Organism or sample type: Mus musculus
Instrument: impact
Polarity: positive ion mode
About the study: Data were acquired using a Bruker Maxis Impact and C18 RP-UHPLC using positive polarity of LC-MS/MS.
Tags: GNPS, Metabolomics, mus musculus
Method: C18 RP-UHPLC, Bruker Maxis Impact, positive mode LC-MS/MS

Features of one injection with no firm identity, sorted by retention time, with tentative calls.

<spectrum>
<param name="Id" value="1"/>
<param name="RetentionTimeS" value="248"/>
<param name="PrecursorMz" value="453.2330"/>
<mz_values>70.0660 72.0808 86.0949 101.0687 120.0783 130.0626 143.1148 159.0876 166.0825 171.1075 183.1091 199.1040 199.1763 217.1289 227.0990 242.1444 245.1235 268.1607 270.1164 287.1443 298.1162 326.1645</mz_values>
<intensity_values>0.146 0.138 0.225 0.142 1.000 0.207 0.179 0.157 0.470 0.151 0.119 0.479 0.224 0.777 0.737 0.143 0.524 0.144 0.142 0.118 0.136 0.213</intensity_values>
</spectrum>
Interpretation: Low-mass fragments fit 72.0808 C4H10N+. Formula: undetermined. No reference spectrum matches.

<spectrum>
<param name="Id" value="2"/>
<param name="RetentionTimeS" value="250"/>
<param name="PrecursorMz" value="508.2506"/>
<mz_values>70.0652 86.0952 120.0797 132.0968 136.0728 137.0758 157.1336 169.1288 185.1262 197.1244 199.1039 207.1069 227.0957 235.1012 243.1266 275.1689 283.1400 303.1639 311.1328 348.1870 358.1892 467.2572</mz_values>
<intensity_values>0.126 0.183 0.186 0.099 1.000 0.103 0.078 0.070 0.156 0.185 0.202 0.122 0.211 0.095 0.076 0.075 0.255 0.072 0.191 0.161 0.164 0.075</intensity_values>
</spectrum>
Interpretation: Low-mass fragments fit 157.1336 C8H17N2O+, 70.0652 C4H8N+. Formula: undetermined. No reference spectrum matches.

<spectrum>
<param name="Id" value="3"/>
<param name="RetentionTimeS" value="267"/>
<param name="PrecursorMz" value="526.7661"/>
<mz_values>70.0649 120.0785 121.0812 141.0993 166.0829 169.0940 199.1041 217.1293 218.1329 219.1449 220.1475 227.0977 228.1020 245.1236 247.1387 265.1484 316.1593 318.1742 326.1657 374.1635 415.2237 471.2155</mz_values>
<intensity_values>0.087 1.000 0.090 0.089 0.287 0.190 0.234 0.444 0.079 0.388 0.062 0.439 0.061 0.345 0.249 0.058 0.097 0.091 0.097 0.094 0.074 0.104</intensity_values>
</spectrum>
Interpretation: Low-mass fragments fit 70.0649 C4H8N+. Formula: undetermined. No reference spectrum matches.

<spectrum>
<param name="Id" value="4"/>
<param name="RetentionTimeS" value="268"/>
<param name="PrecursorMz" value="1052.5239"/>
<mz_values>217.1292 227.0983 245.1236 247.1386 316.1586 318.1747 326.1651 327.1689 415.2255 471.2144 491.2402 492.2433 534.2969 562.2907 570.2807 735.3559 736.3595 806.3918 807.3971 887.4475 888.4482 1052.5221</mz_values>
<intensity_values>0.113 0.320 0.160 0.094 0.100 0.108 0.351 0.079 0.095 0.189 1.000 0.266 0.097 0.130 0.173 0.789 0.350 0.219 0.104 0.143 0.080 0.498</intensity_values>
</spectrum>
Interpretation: Ion formula probably C52H87KNO14S2+. This ion alone may not settle the call.

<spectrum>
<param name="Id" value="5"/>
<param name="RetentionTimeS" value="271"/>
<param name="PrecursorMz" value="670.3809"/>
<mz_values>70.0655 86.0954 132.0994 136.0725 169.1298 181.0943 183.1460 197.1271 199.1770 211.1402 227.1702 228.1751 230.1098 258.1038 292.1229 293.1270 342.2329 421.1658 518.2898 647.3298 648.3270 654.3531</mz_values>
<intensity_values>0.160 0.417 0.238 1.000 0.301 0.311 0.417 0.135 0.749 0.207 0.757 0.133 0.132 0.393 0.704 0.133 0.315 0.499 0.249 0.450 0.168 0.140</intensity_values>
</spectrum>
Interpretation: Ion formula probably C34H56NO12+. This spectrum alone may not be enough to confirm it.

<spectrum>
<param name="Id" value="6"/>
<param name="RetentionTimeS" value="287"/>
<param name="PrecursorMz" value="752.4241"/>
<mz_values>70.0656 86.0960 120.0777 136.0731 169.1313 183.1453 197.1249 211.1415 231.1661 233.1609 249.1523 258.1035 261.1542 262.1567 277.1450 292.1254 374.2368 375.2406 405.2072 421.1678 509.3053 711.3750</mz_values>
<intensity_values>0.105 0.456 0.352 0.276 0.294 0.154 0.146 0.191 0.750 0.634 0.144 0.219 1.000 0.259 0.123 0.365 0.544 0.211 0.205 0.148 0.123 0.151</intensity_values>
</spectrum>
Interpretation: Low-mass fragments fit 86.0960 C5H12N+, 70.0656 C4H8N+. Formula: undetermined. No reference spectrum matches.

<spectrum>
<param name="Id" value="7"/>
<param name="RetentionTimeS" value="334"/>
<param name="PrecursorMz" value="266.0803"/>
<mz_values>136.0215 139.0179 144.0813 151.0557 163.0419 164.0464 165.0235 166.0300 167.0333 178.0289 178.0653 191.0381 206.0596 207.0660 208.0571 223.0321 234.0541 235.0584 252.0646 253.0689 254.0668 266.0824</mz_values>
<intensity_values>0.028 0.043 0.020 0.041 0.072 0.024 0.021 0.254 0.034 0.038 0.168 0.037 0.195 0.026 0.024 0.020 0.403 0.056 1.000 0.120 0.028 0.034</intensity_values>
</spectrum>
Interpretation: Probably not a sample metabolite as such: calcium adduct ion, CaC10H19O4Na+.

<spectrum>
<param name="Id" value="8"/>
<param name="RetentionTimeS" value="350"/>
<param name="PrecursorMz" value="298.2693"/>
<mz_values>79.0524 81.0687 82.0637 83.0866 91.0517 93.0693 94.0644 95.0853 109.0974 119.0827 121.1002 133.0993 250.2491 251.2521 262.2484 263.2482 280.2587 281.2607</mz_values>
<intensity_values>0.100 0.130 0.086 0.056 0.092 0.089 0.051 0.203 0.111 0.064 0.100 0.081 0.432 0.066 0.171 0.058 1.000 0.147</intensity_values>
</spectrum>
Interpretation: Precursor loses H2O to 280.2587, 2 H2O to 262.2484. Low-mass fragments fit 95.0853 C7H11+. Formula: undetermined. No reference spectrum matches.

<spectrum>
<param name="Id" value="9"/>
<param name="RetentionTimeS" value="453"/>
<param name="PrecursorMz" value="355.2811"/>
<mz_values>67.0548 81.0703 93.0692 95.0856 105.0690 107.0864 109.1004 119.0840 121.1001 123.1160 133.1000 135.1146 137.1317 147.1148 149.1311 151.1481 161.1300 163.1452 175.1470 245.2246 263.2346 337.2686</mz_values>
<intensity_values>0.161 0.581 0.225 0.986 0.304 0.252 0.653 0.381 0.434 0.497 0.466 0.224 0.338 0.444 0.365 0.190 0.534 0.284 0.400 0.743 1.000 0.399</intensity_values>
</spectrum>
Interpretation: Low-mass fragments fit 151.1481 C11H19+, 95.0856 C7H11+, 81.0703 C6H9+. Formula: undetermined. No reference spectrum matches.

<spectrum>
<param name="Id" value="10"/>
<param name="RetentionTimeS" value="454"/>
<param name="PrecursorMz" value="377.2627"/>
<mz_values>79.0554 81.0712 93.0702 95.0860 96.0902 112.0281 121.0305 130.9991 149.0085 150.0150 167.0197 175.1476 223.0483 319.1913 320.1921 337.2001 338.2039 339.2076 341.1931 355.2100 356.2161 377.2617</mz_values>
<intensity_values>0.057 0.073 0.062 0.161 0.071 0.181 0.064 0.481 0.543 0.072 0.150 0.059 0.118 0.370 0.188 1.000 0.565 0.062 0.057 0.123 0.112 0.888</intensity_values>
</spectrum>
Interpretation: Low-mass fragments fit 95.0860 C7H11+, 93.0702 C7H9+. Formula: undetermined. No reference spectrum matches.

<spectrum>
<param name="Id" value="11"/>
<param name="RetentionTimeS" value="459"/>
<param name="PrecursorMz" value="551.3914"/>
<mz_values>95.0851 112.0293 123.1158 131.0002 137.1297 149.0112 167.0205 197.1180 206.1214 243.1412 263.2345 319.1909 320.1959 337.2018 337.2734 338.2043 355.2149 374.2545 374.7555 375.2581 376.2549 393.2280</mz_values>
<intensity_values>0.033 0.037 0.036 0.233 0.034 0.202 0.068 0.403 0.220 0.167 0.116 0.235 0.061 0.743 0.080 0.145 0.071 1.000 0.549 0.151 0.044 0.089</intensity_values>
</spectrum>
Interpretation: Ion formula probably C30H56NaO7+. This spectrum alone may not be enough to confirm it. Much of the strong signal is not assigned to this ion.

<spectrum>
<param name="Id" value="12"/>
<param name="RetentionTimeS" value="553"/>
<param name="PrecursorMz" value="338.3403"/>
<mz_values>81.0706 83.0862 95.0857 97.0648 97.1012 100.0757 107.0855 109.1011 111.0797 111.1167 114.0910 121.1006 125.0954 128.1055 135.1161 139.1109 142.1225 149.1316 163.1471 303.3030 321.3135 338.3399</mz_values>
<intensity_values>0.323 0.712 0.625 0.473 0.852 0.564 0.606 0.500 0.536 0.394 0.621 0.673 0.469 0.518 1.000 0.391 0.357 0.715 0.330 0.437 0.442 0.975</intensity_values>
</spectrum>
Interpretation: Precursor loses NH3 to 321.3135, H2O + NH3 to 303.3030. Fragments: 149.1316 C11H17+, 135.1161 C10H15+, 97.1012 C7H13+, 83.0862 C6H11+. Ion C22H44NO+, likely [M+H]+ of C22H43NO; structure open. Likely class: Fatty Acyls.

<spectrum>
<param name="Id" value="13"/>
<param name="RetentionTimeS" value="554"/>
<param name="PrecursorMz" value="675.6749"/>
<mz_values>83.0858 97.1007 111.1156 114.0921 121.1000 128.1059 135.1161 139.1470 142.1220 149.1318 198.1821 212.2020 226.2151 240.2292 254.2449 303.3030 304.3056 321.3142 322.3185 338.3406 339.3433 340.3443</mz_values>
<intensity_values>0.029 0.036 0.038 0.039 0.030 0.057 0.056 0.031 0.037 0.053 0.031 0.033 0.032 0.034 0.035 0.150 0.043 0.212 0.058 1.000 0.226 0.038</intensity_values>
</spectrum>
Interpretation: Ion formula probably C44H87N2O2+. This ion alone may not settle the call.

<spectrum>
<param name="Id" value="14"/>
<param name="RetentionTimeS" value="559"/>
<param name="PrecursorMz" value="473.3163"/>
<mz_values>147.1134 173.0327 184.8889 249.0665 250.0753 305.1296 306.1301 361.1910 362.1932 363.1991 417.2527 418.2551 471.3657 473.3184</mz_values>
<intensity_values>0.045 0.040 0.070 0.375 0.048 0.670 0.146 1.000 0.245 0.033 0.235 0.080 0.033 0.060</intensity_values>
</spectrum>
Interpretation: Precursor loses C4H8 to 417.2527. Ion C29H46O3P+, likely [M+H]+ of C29H45O3P; structure open.

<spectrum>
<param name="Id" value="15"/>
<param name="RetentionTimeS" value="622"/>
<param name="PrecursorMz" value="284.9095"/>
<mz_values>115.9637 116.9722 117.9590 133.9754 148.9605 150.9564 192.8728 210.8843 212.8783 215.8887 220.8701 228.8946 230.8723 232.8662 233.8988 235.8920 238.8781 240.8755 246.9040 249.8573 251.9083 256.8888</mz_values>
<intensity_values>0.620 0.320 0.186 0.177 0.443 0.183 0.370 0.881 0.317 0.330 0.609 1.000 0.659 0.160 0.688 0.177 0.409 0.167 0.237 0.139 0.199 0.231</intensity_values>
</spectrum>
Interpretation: Likely inorganic or metal-containing ion.
